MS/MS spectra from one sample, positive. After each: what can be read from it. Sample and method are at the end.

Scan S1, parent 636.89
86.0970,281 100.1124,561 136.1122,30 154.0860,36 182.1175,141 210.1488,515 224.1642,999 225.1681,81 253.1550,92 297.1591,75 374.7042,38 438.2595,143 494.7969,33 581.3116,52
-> By mass alone: 100.1124 C6H14N+, 86.0970 C5H12N+. Eluted at 7.4 min.

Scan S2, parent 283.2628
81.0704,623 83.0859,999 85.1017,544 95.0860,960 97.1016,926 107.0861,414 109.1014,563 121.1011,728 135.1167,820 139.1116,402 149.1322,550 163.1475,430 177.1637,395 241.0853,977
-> By mass alone: 139.1116 C9H15O+, 109.1014 C8H13+, 97.1016 C7H13+, 95.0860 C7H11+, 85.1017 C6H13+, 83.0859 C6H11+, 81.0704 C6H9+. Eluted at 7.2 min.

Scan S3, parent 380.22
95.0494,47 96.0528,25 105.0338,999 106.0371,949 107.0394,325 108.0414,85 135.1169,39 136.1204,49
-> Not annotated. Eluted at 7.3 min.

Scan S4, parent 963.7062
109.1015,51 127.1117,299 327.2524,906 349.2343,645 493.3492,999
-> By mass alone: 127.1117 C8H15O+, 109.1015 C8H13+. Eluted at 9.2 min.

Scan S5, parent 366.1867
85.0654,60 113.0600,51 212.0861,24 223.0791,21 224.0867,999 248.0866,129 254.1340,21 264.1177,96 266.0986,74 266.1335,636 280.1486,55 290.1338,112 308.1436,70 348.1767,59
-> By mass alone: 113.0600 C6H9O2+, 85.0654 C5H9O+. Eluted at 6.6 min.

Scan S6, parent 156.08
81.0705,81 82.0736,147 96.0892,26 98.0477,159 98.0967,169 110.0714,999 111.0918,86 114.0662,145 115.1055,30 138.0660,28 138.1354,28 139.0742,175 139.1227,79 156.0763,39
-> By mass alone: 81.0705 C6H9+. Eluted at 9.0 min.

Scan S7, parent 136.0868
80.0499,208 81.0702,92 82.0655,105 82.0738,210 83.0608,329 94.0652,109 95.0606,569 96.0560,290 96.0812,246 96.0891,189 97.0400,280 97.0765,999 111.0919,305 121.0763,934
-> By mass alone: 121.0763 C7H9N2+, 97.0765 C5H9N2+, 95.0606 C5H7N2+, 94.0652 C6H8N+, 83.0608 C4H7N2+, 82.0655 C5H8N+, 81.0702 C6H9+, 80.0499 C5H6N+. Eluted at 8.6 min.

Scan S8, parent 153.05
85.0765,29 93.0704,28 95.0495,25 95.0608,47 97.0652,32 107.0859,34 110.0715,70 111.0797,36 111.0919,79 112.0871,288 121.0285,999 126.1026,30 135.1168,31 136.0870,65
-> No annotation. Eluted at 8.1 min.

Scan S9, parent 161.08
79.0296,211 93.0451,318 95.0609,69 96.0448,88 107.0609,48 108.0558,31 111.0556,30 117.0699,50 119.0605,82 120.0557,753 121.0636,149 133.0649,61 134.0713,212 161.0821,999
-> By mass alone: 107.0609 C6H7N2+, 96.0448 C5H6NO+, 95.0609 C5H7N2+, 93.0451 C5H5N2+, 79.0296 C4H3N2+. Eluted at 9.0 min.

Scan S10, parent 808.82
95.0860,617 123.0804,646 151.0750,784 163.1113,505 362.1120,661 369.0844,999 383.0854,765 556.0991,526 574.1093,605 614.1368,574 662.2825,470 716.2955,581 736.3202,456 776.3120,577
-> By mass alone: 123.0804 C8H11O+, 95.0860 C7H11+. Eluted at 7.1 min.

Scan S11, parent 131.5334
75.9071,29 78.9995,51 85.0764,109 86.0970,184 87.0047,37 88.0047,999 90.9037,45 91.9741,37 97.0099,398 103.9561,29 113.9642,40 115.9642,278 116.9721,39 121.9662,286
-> Unknown. Eluted at 8.2 min.

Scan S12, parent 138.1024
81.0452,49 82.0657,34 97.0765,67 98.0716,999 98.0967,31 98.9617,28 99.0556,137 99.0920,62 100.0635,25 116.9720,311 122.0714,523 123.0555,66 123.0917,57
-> By mass alone: 123.0917 C7H11N2+, 122.0714 C6H8N3+, 99.0920 C5H11N2+, 97.0765 C5H9N2+. Eluted at 8.5 min.

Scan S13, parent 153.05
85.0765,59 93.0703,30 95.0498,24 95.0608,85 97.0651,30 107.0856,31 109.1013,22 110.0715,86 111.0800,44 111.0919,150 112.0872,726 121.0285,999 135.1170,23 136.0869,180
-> By mass alone: 95.0608 C5H7N2+. Eluted at 9.4 min.

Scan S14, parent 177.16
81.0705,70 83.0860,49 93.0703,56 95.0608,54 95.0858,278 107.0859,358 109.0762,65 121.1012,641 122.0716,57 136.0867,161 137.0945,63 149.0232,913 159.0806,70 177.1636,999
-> By mass alone: 83.0860 C6H11+. Eluted at 9.3 min.

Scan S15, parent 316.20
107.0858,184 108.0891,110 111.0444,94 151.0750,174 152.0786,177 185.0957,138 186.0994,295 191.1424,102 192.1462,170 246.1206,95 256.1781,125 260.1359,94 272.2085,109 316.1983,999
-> Tentative composition C20H27O3+. The selected precursor is its M+1 isotope peak. Eluted at 7.0 min.

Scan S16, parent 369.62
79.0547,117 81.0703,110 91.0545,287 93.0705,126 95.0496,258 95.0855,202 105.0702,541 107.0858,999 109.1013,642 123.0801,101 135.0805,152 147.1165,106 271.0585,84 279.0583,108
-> By mass alone: 147.1165 C11H15+, 135.0805 C9H11O+, 109.1013 C8H13+, 107.0858 C8H11+, 105.0702 C8H9+, 95.0855 C7H11+, 95.0496 C6H7O+, 93.0705 C7H9+, 91.0545 C7H7+, 81.0703 C6H9+, 79.0547 C6H7+. Eluted at 8.1 min.

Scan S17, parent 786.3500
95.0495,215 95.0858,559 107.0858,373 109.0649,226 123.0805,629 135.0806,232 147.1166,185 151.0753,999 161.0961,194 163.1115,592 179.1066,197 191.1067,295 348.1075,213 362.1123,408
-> By mass alone: 147.1166 C11H15+, 135.0806 C9H11O+, 123.0805 C8H11O+, 109.0649 C7H9O+, 107.0858 C8H11+, 95.0858 C7H11+, 95.0495 C6H7O+. Eluted at 9.5 min.

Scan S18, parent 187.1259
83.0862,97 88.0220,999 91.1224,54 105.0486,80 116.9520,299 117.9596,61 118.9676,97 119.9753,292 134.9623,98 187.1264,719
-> By mass alone: 83.0862 C6H11+. Eluted at 7.8 min.

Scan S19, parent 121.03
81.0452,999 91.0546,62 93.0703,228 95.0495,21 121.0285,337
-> No confident match or formula. Eluted at 9.3 min.

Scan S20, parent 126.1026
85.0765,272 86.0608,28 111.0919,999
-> By mass alone: 111.0919 C6H11N2+, 85.0765 C4H9N2+. Eluted at 8.4 min.

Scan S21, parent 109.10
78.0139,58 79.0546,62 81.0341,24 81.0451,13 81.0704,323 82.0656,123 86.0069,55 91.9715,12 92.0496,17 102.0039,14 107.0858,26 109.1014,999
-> By mass alone: 107.0858 C8H11+, 81.0704 C6H9+, 79.0546 C6H7+. Eluted at 8.6 min.

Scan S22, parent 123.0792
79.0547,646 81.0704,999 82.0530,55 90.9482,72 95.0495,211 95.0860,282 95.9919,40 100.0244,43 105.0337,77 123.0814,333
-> By mass alone: 95.0860 C7H11+, 95.0495 C6H7O+, 81.0704 C6H9+, 79.0547 C6H7+. Eluted at 7.1 min.

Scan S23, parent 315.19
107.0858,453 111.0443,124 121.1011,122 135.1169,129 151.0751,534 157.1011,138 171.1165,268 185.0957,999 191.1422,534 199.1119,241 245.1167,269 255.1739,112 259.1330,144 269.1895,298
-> By mass alone: 171.1165 C13H15+, 157.1011 C12H13+, 135.1169 C10H15+, 121.1011 C9H13+, 111.0443 C6H7O2+, 107.0858 C8H11+. Eluted at 7.1 min.

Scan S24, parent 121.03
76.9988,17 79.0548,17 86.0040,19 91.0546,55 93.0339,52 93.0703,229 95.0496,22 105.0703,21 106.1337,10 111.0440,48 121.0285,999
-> By mass alone: 93.0339 C6H5O+. Eluted at 7.0 min.

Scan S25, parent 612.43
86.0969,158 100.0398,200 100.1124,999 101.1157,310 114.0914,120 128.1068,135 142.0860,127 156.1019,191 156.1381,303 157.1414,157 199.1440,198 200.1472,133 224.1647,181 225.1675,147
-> By mass alone: 156.1019 C8H14NO2+, 114.0914 C6H12NO+, 100.1124 C6H14N+, 100.0398 C4H6NO2+, 86.0969 C5H12N+. Eluted at 7.4 min.

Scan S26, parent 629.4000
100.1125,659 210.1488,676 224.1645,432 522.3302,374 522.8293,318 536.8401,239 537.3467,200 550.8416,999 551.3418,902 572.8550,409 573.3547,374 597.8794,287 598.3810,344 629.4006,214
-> By mass alone: 100.1125 C6H14N+. Eluted at 7.3 min.

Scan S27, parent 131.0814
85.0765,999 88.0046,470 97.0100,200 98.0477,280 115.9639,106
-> By mass alone: 85.0765 C4H9N2+. Eluted at 9.1 min.

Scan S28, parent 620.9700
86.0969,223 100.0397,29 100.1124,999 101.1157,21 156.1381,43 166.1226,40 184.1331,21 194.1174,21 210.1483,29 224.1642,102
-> By mass alone: 100.1124 C6H14N+, 86.0969 C5H12N+. Eluted at 7.4 min.

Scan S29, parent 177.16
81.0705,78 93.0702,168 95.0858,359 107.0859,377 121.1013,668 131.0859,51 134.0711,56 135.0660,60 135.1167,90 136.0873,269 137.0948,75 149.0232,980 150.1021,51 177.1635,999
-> No confident match or formula. Eluted at 8.8 min.

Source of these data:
Mass spectrometer: Q Exactive
Run details: run type: standard; method: Q Exactive; dose: 10 uM; material: mixture of 137 standard compounds
Project: 137 Standarts QE No Background
